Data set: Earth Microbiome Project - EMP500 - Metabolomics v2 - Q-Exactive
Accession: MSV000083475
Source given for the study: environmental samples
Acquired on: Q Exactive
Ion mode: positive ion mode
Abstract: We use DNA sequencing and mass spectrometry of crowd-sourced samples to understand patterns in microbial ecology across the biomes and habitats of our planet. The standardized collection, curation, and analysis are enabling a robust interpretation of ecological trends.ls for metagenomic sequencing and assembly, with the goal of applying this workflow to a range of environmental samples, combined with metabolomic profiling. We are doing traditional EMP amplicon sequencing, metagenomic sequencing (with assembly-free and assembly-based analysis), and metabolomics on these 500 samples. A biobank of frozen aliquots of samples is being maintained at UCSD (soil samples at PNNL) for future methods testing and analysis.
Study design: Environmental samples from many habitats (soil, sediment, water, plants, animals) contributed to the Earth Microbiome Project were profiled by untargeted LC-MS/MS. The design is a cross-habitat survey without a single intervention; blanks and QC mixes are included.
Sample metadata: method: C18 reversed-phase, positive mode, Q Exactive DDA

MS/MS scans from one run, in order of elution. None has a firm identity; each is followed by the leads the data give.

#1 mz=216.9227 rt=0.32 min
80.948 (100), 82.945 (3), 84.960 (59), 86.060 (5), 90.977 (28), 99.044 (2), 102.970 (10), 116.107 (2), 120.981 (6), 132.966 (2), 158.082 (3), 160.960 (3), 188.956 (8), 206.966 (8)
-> Reads as inorganic or metal-containing ion.

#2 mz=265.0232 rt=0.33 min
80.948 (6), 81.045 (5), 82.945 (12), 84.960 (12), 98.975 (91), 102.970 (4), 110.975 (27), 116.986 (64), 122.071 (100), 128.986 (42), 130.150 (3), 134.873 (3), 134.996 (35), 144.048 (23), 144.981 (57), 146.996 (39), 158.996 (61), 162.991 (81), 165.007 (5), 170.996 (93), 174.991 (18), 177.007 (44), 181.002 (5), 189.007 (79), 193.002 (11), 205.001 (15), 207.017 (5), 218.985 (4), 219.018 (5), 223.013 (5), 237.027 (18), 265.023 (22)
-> Probably not a sample metabolite as such: calcium adduct ion, CaC7H13O8+.

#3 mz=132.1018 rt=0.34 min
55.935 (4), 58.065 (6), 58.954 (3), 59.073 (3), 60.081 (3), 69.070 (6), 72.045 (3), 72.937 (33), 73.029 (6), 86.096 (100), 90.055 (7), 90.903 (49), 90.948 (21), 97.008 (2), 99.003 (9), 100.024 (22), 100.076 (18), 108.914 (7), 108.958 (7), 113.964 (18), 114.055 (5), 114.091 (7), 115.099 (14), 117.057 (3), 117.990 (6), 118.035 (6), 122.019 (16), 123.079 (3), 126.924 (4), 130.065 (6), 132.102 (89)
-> Likely formula C6H13NO2 ([M+H]+, ion C6H14NO2+).

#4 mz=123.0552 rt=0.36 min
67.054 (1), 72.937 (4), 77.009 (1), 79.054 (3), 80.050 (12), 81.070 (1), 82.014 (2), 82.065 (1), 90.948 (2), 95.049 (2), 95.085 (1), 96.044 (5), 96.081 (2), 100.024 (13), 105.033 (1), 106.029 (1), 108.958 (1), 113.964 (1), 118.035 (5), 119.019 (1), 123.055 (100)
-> Ion formula C6H7N2O+; adduct and structure open. A better scan would help confirm this.

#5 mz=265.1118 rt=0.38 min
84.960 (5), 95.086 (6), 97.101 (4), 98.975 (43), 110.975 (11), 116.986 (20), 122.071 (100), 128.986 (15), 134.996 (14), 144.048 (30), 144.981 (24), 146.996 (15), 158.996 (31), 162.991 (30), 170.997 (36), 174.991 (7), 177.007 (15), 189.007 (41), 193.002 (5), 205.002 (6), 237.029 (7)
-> Ion formula C12H17N4OS+; adduct and structure open. A better scan would help confirm this. Some main peaks are unassigned, so the spectrum may be mixed.

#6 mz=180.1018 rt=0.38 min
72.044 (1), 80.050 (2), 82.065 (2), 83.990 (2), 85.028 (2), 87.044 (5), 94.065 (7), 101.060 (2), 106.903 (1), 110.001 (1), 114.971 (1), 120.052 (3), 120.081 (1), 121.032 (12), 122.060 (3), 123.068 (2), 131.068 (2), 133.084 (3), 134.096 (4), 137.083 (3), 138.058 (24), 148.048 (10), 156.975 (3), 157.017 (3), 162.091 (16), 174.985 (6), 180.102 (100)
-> Likely formula C10H13NO2 ([M+H]+, ion C10H14NO2+).

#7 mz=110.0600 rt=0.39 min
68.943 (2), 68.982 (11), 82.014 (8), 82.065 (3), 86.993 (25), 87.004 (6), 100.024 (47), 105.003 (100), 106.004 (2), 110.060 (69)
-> Ion formula C6H8NO+; adduct and structure open. A better scan would help confirm this. Some main peaks are unassigned, so the spectrum may be mixed.

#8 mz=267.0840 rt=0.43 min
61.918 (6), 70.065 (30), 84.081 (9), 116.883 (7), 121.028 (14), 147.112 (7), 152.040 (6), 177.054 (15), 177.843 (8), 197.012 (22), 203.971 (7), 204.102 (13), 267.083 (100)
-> By mass alone: 147.112 C6H15N2O2+, 84.081 C5H10N+, 70.065 C4H8N+. Possible markers: 84.081 (lysine or pipecolate immonium), 70.065 (proline immonium).

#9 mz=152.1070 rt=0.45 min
59.073 (1), 82.065 (1, C5H8N+ (C4H6O lost)), 94.065 (1, C6H8N+ (C3H6O lost)), 106.065 (1, C7H8N+ (C2H6O lost)), 107.049 (1, C7H7O+ (C2H7N lost)), 107.085 (1, C8H11+ (CH3NO lost)), 107.960 (1), 108.081 (2, C7H10N+ (C2H4O lost)), 110.060 (1, C6H8NO+ (C3H6 lost)), 124.076 (2, C7H10NO+ (C2H4 lost)), 124.112 (2, C8H14N+ (CO lost)), 128.986 (1), 134.060 (3), 134.096 (1, C9H12N+ (H2O lost)), 135.030 (1), 135.044 (2), 137.084 (1, C8H11NO+•), 152.107 (100, precursor)
-> Ion formula C9H14NO+; adduct and structure open.
Structure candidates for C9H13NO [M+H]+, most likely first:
- CC1CC(=O)C2=C1CCCN2, p=0.13
- CC1CC2=C(NCCC2)C1=O, p=0.08
- 2,3,4,5,6,7-hexahydro-cyclopent[b]azepin-8(1H)-one, O=C1CCC2=C1NCCCC2, p=0.06
- something else, p=0.73

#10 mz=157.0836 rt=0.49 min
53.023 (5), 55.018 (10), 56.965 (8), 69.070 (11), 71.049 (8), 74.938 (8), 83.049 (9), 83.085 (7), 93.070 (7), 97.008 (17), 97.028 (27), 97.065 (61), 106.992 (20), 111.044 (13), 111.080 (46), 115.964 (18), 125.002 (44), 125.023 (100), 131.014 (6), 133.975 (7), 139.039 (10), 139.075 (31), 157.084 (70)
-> Ion formula probably C6H14NaO3+. This spectrum alone may not be enough to confirm it.

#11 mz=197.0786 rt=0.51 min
59.889 (7), 60.990 (4), 79.055 (6, C6H7+ (C2H7NaO4 lost)), 86.049 (6), 91.054 (16, C7H7+ (CH7NaO4 lost)), 109.065 (31, C7H9O+ (CH5NaO3 lost)), 111.043 (5, C6H7O2+ (C2H7NaO2 lost)), 133.028 (7), 137.060 (63, C8H9O2+ (H5NaO2 lost)), 137.070 (9), 157.948 (6), 165.055 (27), 197.078 (100, precursor)
-> Ion formula probably C8H14NaO4+.
Structure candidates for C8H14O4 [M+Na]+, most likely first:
- Suberic acid, O=C(O)CCCCCCC(=O)O, p=0.16
- something else, p=0.84

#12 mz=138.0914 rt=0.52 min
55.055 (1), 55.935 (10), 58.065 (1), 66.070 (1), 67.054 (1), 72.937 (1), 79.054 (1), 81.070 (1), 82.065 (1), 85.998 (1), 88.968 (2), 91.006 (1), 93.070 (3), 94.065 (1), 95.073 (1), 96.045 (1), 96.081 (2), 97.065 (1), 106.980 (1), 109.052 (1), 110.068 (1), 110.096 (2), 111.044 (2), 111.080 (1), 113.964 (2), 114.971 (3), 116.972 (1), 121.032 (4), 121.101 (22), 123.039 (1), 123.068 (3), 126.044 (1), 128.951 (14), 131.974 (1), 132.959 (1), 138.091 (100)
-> Ion formula probably C8H12NO+.

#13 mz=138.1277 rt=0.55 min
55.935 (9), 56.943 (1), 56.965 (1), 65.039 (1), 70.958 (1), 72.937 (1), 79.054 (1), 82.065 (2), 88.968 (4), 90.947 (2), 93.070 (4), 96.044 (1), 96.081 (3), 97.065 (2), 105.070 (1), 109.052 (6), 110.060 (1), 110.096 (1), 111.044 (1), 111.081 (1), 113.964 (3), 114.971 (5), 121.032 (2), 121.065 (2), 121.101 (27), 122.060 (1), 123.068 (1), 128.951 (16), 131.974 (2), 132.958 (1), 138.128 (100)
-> Ion formula C9H16N+; adduct and structure open.

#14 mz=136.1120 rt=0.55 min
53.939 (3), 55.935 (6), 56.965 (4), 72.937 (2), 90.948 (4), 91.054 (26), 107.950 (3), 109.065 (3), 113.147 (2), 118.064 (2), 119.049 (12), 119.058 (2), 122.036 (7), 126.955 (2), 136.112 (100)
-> Ion formula C9H14N+; adduct and structure open.

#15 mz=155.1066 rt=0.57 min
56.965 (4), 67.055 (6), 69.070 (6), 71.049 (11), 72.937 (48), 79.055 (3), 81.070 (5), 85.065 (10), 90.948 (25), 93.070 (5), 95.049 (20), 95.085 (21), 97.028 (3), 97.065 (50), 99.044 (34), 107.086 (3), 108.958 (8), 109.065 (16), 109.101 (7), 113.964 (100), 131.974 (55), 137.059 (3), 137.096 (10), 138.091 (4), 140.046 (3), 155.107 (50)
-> Likely formula C9H14O2 ([M+H]+, ion C9H15O2+). Some main peaks are unassigned, so the spectrum may be mixed.
